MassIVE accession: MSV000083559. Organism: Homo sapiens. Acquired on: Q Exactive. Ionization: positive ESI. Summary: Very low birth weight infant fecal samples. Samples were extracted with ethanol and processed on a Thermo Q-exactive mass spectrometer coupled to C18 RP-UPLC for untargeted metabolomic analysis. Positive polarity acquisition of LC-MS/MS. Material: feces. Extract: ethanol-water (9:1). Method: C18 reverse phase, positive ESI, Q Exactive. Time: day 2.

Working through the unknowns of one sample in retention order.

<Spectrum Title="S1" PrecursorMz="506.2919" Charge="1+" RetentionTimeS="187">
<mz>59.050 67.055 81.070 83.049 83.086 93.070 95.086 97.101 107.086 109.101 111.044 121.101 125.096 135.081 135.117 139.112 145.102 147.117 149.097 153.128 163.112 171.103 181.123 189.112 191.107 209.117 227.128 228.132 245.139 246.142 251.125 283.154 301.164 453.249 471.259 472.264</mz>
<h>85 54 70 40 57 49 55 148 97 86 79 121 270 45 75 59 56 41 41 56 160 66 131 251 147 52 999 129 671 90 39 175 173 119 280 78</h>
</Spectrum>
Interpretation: Ion formula probably C24H44NO10+. Confidence 0.88.
Annotated peaks: 59.050 = C3H7O+; 67.055 = C5H7+; 81.070 = C6H9+; 83.086 = C6H11+; 93.070 = C7H9+; 95.086 = C7H11+; 97.101 = C7H13+; 107.086 = C8H11+; 109.101 = C8H13+; 111.044 = C6H7O2+; 121.101 = C9H13+; 125.096 = C8H13O+; 135.081 = C9H11O+; 135.117 = C10H15+; 139.112 = C9H15O+; 145.102 = C11H13+; 147.117 = C11H15+; 149.097 = C10H13O+; 153.128 = C10H17O+; 163.112 = C11H15O+; 171.103 = C9H15O3+; 181.123 = C11H17O2+; 189.112 = C9H17O4+; 191.107 = C12H15O2+; 209.117 = C12H17O3+; 227.128 = C12H19O4+; 245.139 = C12H21O5+; 283.154 = C15H23O5+; 301.164 = C15H25O6+; 453.249 = C24H37O8+ (loss of 2 H2O + NH3); 471.259 = C24H39O9+ (loss of H2O + NH3)

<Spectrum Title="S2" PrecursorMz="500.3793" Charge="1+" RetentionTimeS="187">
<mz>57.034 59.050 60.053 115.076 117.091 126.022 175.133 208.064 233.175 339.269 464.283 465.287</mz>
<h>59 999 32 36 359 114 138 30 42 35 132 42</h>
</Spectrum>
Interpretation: Tentatively PPG (8), CC(O)COC(C)COC(C)COC(C)COC(C)COC(C)COC(C)COC(C)CO (C24H50O9, [M+NH4]+). Class: Organooxygen compounds. Confidence 0.69.
Candidates for C24H50O9 [M+NH4]+, with the chance of each: PPG (8), CC(O)COC(C)COC(C)COC(C)COC(C)COC(C)COC(C)COC(C)CO 69%; CC(O)COC(C)COC(C)COC(C)COCC(C)OCC(C)OCC(C)OCC(C)O 6%; other 25%
Annotated peaks: 57.034 = C3H5O+; 59.050 = C3H7O+; 117.091 = C6H13O2+; 175.133 = C9H19O3+; 233.175 = C12H25O4+

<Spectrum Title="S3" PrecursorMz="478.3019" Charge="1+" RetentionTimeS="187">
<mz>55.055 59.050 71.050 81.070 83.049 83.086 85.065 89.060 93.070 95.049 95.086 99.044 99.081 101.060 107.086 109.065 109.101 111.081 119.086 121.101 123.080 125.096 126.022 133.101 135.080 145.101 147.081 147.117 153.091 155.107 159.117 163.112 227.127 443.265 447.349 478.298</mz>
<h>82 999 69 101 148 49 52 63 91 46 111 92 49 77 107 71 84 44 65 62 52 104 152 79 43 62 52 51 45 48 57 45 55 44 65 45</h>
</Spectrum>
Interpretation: Ion formula probably C23H44NO9+. This ion alone may not settle the call. Confidence 0.85.
Annotated peaks: 55.055 = C4H7+; 59.050 = C3H7O+; 71.050 = C4H7O+; 81.070 = C6H9+; 83.049 = C5H7O+; 83.086 = C6H11+; 85.065 = C5H9O+; 89.060 = C4H9O2+; 93.070 = C7H9+; 95.049 = C6H7O+; 95.086 = C7H11+; 99.044 = C5H7O2+; 99.081 = C6H11O+; 101.060 = C5H9O2+; 107.086 = C8H11+; 109.065 = C7H9O+; 109.101 = C8H13+; 111.081 = C7H11O+; 119.086 = C9H11+; 121.101 = C9H13+; 123.080 = C8H11O+; 125.096 = C8H13O+; 133.101 = C10H13+; 135.080 = C9H11O+; 145.101 = C11H13+; 147.081 = C10H11O+; 147.117 = C11H15+; 153.091 = C9H13O2+; 155.107 = C9H15O2+; 159.117 = C12H15+; 163.112 = C11H15O+; 227.127 = C12H19O4+; 443.265 = C23H39O8+ (loss of H2O + NH3); 478.298 = C23H44NO9+ precursor

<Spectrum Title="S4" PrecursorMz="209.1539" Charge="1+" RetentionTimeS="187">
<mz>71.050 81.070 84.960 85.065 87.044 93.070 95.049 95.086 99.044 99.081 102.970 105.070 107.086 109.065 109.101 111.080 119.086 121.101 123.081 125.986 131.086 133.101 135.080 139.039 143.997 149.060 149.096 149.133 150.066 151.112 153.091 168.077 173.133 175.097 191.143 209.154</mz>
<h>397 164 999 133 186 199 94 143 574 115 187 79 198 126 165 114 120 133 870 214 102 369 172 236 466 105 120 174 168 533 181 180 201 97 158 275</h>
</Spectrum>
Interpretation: Likely formula C13H20O2 ([M+H]+, ion C13H21O2+). Confidence 0.79.
Candidates for C13H20O2 [M+H]+, with the chance of each: CC(=O)C=CC12OC1(C)CCCC2(C)C 7%; CC(=O)C=CC1C(C)=CC(O)CC1(C)C 6%; other 87%
Annotated peaks: 71.050 = C4H7O+; 81.070 = C6H9+; 85.065 = C5H9O+; 87.044 = C4H7O2+; 93.070 = C7H9+; 95.049 = C6H7O+; 95.086 = C7H11+; 99.044 = C5H7O2+; 99.081 = C6H11O+; 105.070 = C8H9+; 107.086 = C8H11+; 109.065 = C7H9O+; 109.101 = C8H13+; 111.080 = C7H11O+ (loss of C6H10O); 119.086 = C9H11+ (loss of C4H10O2); 121.101 = C9H13+ (loss of C4H8O2); 123.081 = C8H11O+ (loss of C5H10O); 131.086 = C10H11+ (loss of C3H10O2); 133.101 = C10H13+ (loss of C3H8O2); 135.080 = C9H11O+ (loss of C4H10O); 149.096 = C10H13O+ (loss of C3H8O); 149.133 = C11H17+ (loss of C2H4O2); 151.112 = C10H15O+ (loss of C3H6O); 153.091 = C9H13O2+ (loss of C4H8); 173.133 = C13H17+ (loss of 2 H2O); 191.143 = C13H19O+ (loss of H2O); 209.154 = C13H21O2+ precursor

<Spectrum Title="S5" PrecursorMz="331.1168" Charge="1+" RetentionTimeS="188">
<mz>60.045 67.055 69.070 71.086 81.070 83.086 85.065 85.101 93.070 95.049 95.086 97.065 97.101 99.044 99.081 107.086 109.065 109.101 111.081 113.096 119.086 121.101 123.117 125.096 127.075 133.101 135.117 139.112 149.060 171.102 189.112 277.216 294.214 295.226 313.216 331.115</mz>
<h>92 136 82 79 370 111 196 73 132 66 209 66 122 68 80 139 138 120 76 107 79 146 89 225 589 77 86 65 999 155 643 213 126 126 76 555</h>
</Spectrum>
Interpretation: Ion formula probably C18H19O6+. A better scan would help confirm this. Confidence 0.71.
Annotated peaks: 67.055 = C5H7+; 69.070 = C5H9+; 71.086 = C5H11+; 81.070 = C6H9+; 83.086 = C6H11+; 85.065 = C5H9O+; 85.101 = C6H13+; 93.070 = C7H9+; 95.049 = C6H7O+; 95.086 = C7H11+; 97.065 = C6H9O+; 97.101 = C7H13+; 99.044 = C5H7O2+; 99.081 = C6H11O+; 107.086 = C8H11+; 109.065 = C7H9O+; 109.101 = C8H13+; 111.081 = C7H11O+; 113.096 = C7H13O+; 119.086 = C9H11+; 121.101 = C9H13+; 125.096 = C8H13O+; 127.075 = C7H11O2+; 133.101 = C10H13+; 135.117 = C10H15+; 149.060 = C9H9O2+; 331.115 = C18H19O6+ precursor

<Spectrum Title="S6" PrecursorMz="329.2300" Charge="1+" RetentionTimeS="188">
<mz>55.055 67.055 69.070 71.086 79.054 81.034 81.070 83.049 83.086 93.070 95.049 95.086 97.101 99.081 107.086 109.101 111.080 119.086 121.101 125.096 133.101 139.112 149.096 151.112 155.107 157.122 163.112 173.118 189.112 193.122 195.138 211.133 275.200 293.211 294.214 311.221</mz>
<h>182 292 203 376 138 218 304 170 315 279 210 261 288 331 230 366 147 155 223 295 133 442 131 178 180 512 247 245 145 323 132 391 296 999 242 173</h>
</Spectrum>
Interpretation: Likely formula C18H32O5 ([M+H]+, ion C18H33O5+). Confidence 0.83.
Annotated peaks: 55.055 = C4H7+; 67.055 = C5H7+; 69.070 = C5H9+; 71.086 = C5H11+; 79.054 = C6H7+; 81.034 = C5H5O+; 81.070 = C6H9+; 83.049 = C5H7O+; 83.086 = C6H11+; 93.070 = C7H9+; 95.049 = C6H7O+; 95.086 = C7H11+; 97.101 = C7H13+; 99.081 = C6H11O+; 107.086 = C8H11+; 109.101 = C8H13+; 111.080 = C7H11O+; 119.086 = C9H11+; 121.101 = C9H13+; 125.096 = C8H13O+; 133.101 = C10H13+; 139.112 = C9H15O+; 149.096 = C10H13O+; 151.112 = C10H15O+; 155.107 = C9H15O2+; 157.122 = C9H17O2+; 163.112 = C11H15O+; 173.118 = C9H17O3+; 189.112 = C9H17O4+; 195.138 = C12H19O2+; 211.133 = C12H19O3+; 275.200 = C18H27O2+ (loss of 3 H2O); 293.211 = C18H29O3+ (loss of 2 H2O); 311.221 = C18H31O4+ (loss of H2O)

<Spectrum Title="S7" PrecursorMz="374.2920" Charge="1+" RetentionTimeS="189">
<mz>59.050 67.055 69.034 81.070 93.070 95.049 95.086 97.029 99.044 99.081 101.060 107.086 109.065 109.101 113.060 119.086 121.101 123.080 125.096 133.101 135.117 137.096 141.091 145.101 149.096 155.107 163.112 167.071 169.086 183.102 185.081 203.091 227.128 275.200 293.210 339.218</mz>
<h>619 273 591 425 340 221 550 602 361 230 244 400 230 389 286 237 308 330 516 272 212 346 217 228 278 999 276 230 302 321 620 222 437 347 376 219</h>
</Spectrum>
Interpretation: Ion formula probably C20H40NO5+. Confidence 0.56.
Annotated peaks: 59.050 = C3H7O+; 67.055 = C5H7+; 69.034 = C4H5O+; 81.070 = C6H9+; 93.070 = C7H9+; 95.049 = C6H7O+; 95.086 = C7H11+; 97.029 = C5H5O2+; 99.044 = C5H7O2+; 99.081 = C6H11O+; 101.060 = C5H9O2+; 107.086 = C8H11+; 109.065 = C7H9O+; 109.101 = C8H13+; 113.060 = C6H9O2+; 119.086 = C9H11+; 121.101 = C9H13+; 123.080 = C8H11O+; 125.096 = C8H13O+; 133.101 = C10H13+; 135.117 = C10H15+; 137.096 = C9H13O+; 141.091 = C8H13O2+; 145.101 = C11H13+; 149.096 = C10H13O+; 155.107 = C9H15O2+; 163.112 = C11H15O+; 167.071 = C9H11O3+; 169.086 = C9H13O3+; 183.102 = C10H15O3+; 185.081 = C9H13O4+; 203.091 = C9H15O5+; 275.200 = C18H27O2+ (loss of C2H13NO3); 293.210 = C18H29O3+ (loss of C2H11NO2)

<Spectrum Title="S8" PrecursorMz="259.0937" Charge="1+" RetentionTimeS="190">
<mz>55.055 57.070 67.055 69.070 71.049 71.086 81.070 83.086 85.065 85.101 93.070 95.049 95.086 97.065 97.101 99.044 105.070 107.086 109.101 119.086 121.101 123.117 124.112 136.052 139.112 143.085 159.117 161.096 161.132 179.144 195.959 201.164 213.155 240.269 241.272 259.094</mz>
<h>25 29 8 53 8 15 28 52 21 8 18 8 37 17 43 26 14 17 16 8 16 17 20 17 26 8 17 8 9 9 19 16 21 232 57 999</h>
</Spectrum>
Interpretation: Likely formula C13H16O4 ([M+Na]+, ion C13H16NaO4+). Confidence 0.84.
Annotated peaks: 55.055 = C4H7+; 57.070 = C4H9+; 69.070 = C5H9+; 71.086 = C5H11+; 81.070 = C6H9+; 83.086 = C6H11+; 85.065 = C5H9O+; 93.070 = C7H9+; 95.086 = C7H11+; 97.065 = C6H9O+; 97.101 = C7H13+; 99.044 = C5H7O2+; 105.070 = C8H9+; 107.086 = C8H11+; 109.101 = C8H13+; 121.101 = C9H13+; 123.117 = C9H15+; 139.112 = C9H15O+; 259.094 = C13H16NaO4+ precursor

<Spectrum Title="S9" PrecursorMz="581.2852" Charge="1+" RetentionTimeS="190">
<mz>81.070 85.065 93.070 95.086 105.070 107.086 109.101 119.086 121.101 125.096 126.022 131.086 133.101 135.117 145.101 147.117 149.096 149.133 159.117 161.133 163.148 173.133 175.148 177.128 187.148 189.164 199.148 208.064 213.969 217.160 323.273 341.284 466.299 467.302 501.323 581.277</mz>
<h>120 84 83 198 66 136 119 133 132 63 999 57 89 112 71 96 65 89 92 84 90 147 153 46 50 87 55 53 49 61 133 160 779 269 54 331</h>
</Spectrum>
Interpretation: Low-mass fragments fit 173.133 C13H17+, 163.148 C12H19+, 161.133 C12H17+, 159.117 C12H15+, 149.133 C11H17+, 147.117 C11H15+, 145.101 C11H13+, 135.117 C10H15+, 133.101 C10H13+, 131.086 C10H11+, 121.101 C9H13+, 119.086 C9H11+, 109.101 C8H13+, 107.086 C8H11+, 105.070 C8H9+, 95.086 C7H11+, 93.070 C7H9+, 81.070 C6H9+.

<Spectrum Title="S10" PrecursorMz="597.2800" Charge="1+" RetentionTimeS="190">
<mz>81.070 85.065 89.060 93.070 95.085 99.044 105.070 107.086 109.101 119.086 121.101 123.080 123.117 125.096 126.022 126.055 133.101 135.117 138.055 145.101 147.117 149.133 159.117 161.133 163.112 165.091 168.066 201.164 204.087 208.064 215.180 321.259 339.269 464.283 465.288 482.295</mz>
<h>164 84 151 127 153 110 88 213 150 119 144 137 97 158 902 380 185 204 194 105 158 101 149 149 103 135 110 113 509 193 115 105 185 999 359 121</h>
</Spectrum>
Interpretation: Low-mass fragments fit 161.133 C12H17+, 159.117 C12H15+, 149.133 C11H17+, 147.117 C11H15+, 145.101 C11H13+, 135.117 C10H15+, 133.101 C10H13+, 123.117 C9H15+, 121.101 C9H13+, 119.086 C9H11+, 109.101 C8H13+, 107.086 C8H11+, 105.070 C8H9+, 95.085 C7H11+, 93.070 C7H9+, 89.060 C4H9O2+, 81.070 C6H9+. Often a marker: 89.060 (polyethylene glycol unit); isomers are possible.

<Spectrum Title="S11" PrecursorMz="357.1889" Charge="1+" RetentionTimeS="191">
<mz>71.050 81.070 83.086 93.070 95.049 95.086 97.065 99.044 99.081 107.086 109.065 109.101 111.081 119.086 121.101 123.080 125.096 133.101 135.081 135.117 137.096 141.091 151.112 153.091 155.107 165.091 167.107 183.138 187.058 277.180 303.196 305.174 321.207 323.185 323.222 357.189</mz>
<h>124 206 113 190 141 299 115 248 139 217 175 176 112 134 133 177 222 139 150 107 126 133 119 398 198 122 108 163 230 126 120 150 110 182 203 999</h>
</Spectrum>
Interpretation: Likely formula C16H30O7 ([M+Na]+, ion C16H30NaO7+). Confidence 0.84.
Annotated peaks: 71.050 = C4H7O+; 81.070 = C6H9+; 83.086 = C6H11+; 93.070 = C7H9+; 95.049 = C6H7O+; 95.086 = C7H11+; 97.065 = C6H9O+; 99.044 = C5H7O2+; 99.081 = C6H11O+; 107.086 = C8H11+; 109.065 = C7H9O+; 109.101 = C8H13+; 111.081 = C7H11O+; 119.086 = C9H11+; 121.101 = C9H13+; 123.080 = C8H11O+; 125.096 = C8H13O+; 133.101 = C10H13+; 135.081 = C9H11O+; 135.117 = C10H15+; 137.096 = C9H13O+; 141.091 = C8H13O2+; 151.112 = C10H15O+; 153.091 = C9H13O2+; 155.107 = C9H15O2+; 165.091 = C10H13O2+; 167.107 = C10H15O2+; 183.138 = C11H19O2+; 187.058 = C6H12NaO5+; 357.189 = C16H30NaO7+ precursor

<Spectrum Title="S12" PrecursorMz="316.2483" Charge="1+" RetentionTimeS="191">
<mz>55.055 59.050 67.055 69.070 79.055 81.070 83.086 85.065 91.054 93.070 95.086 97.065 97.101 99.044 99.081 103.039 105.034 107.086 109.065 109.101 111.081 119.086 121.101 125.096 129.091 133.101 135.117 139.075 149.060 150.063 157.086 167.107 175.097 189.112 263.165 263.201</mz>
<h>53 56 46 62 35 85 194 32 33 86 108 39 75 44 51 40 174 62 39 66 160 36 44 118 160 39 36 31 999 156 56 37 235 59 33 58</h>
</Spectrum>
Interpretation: Ion formula C17H34NO4+; adduct and structure open. A better scan would help confirm this. Confidence 0.98.
Annotated peaks: 55.055 = C4H7+; 59.050 = C3H7O+; 67.055 = C5H7+; 69.070 = C5H9+; 81.070 = C6H9+; 83.086 = C6H11+; 93.070 = C7H9+; 95.086 = C7H11+; 97.101 = C7H13+; 99.044 = C5H7O2+; 99.081 = C6H11O+; 105.034 = C7H5O+; 107.086 = C8H11+; 109.101 = C8H13+; 111.081 = C7H11O+; 121.101 = C9H13+; 125.096 = C8H13O+; 129.091 = C7H13O2+; 149.060 = C9H9O2+; 157.086 = C8H13O3+; 175.097 = C8H15O4+; 189.112 = C9H17O4+; 263.201 = C17H27O2+ (loss of 2 H2O + NH3)

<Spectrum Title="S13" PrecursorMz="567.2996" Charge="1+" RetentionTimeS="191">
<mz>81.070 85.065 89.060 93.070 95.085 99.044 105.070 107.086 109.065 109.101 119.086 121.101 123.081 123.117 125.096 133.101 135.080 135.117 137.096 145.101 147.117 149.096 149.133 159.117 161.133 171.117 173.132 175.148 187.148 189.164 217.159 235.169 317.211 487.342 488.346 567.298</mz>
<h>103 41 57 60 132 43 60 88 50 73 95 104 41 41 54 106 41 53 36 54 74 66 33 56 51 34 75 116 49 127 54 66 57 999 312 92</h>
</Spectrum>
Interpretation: Losses from the precursor: SO3 to 487.342. Low-mass fragments fit 173.132 C13H17+, 161.133 C12H17+, 159.117 C12H15+, 147.117 C11H15+, 145.101 C11H13+, 135.117 C10H15+, 133.101 C10H13+, 121.101 C9H13+, 119.086 C9H11+, 109.101 C8H13+, 107.086 C8H11+, 105.070 C8H9+, 95.085 C7H11+, 93.070 C7H9+, 89.060 C4H9O2+, 81.070 C6H9+.

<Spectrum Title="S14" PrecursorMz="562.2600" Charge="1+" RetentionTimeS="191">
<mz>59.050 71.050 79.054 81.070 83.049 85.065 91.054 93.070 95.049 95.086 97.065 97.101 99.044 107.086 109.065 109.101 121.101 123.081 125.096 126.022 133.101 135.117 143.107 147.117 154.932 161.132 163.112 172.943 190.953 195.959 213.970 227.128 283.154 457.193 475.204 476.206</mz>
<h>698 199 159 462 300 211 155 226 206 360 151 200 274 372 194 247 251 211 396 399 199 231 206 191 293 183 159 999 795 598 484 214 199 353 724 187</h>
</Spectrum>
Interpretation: Low-mass fragments fit 161.132 C12H17+, 147.117 C11H15+, 135.117 C10H15+, 133.101 C10H13+, 121.101 C9H13+, 109.101 C8H13+, 107.086 C8H11+, 97.101 C7H13+, 95.086 C7H11+, 93.070 C7H9+, 91.054 C7H7+, 81.070 C6H9+, 79.054 C6H7+, 71.050 C4H7O+, 59.050 C3H7O+. Often a marker: 91.054 (benzyl or tropylium); isomers are possible.

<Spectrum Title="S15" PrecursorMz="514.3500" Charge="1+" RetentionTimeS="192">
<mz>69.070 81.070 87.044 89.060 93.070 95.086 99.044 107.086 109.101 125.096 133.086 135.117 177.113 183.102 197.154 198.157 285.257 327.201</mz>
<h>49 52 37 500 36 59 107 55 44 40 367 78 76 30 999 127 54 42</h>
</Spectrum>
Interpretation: Low-mass fragments fit 135.117 C10H15+, 107.086 C8H11+, 95.086 C7H11+, 89.060 C4H9O2+, 81.070 C6H9+. Often a marker: 89.060 (polyethylene glycol unit); isomers are possible.

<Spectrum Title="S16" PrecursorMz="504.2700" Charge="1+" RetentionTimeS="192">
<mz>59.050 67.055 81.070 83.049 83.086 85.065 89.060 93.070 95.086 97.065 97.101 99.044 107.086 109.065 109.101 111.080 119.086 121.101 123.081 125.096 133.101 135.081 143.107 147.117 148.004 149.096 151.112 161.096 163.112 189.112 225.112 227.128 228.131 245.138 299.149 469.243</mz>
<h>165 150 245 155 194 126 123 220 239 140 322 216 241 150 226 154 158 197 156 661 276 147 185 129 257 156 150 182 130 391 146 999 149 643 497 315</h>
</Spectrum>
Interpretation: Low-mass fragments fit 147.117 C11H15+, 133.101 C10H13+, 121.101 C9H13+, 119.086 C9H11+, 109.101 C8H13+, 107.086 C8H11+, 97.101 C7H13+, 95.086 C7H11+, 93.070 C7H9+, 89.060 C4H9O2+, 83.086 C6H11+, 81.070 C6H9+, 67.055 C5H7+, 59.050 C3H7O+. Formula candidates: C26H38N3O7+ (score 0.09, explains 95%).
